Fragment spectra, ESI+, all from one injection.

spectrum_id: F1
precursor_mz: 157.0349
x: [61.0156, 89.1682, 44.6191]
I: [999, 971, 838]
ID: Composition C4H13O2S2+; not identified further. This scan alone may not settle the call. Some main peaks are unassigned, so the spectrum may be mixed. tR 99 s. Collision energy 50.

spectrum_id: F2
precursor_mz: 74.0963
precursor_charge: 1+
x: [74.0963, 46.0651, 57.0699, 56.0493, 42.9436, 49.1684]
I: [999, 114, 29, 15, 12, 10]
ion: ["precursor", "C2H8N+", "C4H9+", null, null, null]
ID: Composition C4H12N+; not identified further. Likely class: Organonitrogen compounds. May be an in-source fragment. tR 100 s. Collision energy 50.

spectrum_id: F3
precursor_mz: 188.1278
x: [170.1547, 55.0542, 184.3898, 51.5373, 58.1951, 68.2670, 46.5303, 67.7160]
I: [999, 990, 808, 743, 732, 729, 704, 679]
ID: Composition C9H18NO3+; not identified further. This scan alone may not settle the call. Some main peaks are unassigned, so the spectrum may be mixed. The spectrum may be mixed. tR 100 s. Collision energy 50.

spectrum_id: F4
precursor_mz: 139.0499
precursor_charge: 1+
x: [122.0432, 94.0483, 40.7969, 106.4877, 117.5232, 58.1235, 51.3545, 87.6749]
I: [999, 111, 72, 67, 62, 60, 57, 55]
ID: C6H7N2O2+; most likely C6H6N2O2 as [M+H]+. No structure assigned. Some main peaks are unassigned, so the spectrum may be mixed. tR 100 s. Collision energy 50.

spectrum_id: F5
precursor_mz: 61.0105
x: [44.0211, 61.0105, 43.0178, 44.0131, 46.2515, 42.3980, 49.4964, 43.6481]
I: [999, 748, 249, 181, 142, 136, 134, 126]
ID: Best ion formula, uncertain: C2H5S+. This ion alone may not settle the call. The spectrum may be mixed. tR 100 s. Collision energy 50.

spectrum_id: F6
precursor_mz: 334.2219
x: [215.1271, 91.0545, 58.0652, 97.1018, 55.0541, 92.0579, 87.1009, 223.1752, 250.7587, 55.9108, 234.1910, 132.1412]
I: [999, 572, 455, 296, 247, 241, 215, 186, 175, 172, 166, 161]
ion: ["C11H19O4+", "C7H7+", "C3H8N+", "C7H13+", "C4H7+", null, null, null, null, null, null, null]
ID: Best ion formula, uncertain: C16H32NO6+. This ion alone may not settle the call. tR 100 s. Collision energy 50.

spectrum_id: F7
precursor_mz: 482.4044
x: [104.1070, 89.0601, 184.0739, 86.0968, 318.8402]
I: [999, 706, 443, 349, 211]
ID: Small ions: 104.1070 C5H14NO+, 89.0601 C4H9O2+, 86.0968 C5H12N+. Commonly read as 104.1070 (choline), 89.0601 (polyethylene glycol unit), though other structures fit. No formula scored well. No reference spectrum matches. tR 100 s. Collision energy 50.

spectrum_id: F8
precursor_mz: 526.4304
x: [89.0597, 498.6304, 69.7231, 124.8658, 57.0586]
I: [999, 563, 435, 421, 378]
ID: Best ion formula, uncertain: C27H60NO8+. This scan alone may not settle the call. Some main peaks are unassigned, so the spectrum may be mixed. tR 100 s. Collision energy 50.

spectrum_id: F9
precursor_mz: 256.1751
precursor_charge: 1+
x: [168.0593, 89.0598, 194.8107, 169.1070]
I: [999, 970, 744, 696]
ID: Composition C10H26NO6+; not identified further. This ion alone may not settle the call. tR 101 s. Collision energy 50.

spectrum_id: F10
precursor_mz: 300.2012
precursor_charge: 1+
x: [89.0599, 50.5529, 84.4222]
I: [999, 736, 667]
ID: Composition C12H30NO7+; not identified further. This scan alone may not settle the call. Some main peaks are unassigned, so the spectrum may be mixed. tR 101 s. Collision energy 50.

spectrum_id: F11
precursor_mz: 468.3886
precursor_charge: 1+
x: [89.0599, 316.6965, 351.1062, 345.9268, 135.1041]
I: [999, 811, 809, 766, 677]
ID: Best ion formula, uncertain: C24H54NO7+. This scan alone may not settle the call. Some main peaks are unassigned, so the spectrum may be mixed. tR 101 s. Collision energy 50.

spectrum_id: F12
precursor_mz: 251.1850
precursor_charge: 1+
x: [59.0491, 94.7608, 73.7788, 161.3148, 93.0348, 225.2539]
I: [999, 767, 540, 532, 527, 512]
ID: Best ion formula, uncertain: C12H27O5+. Some main peaks are unassigned, so the spectrum may be mixed. tR 101 s. Collision energy 50.

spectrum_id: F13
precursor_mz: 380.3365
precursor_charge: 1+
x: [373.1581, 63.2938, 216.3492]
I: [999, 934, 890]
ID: Best ion formula, uncertain: C20H46NO5+. This scan alone may not settle the call. Some main peaks are unassigned, so the spectrum may be mixed. tR 101 s. Collision energy 50.

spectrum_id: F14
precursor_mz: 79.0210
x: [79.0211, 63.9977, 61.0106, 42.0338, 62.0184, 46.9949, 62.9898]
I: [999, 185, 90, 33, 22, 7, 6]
ion: ["precursor", null, "C2H5S+", null, null, null, null]
ID: Likely Dimethyl sulfoxide, C[S+](C)[O-] (C2H6OS, [M+H]+). tR 102 s. Collision energy 50.
Chance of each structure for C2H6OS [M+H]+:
- 77% Dimethyl sulfoxide, C[S+](C)[O-]
- 23% something else

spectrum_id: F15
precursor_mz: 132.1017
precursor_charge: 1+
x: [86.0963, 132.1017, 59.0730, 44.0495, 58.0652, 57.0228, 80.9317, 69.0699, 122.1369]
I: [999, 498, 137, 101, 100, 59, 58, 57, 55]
ion: ["C5H12N+", "precursor", null, "C2H6N+", "C3H8N+", null, null, "C5H9+", null]
ID: [M+H]+ of C6H13NO2; probably Leucine, CC(C)CC(N)C(=O)O or a near isomer. Likely class: Carboxylic acids and derivatives. tR 102 s. Collision energy 50.
Chance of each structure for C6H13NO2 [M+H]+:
- 79% Leucine, CC(C)CC(N)C(=O)O
- 21% something else

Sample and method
Species: Homo sapiens (uninfected)
Instrument: Thermo Orbitrap Exploris 240
Sample metadata: treatment: vehicle (DMSO); health: uninfected; time: 12 h; material: red blood cells; chromatography: HILIC; Atlantis Premier BEH Z-HILIC (100 x 2.1mm, 1.7um)
Title: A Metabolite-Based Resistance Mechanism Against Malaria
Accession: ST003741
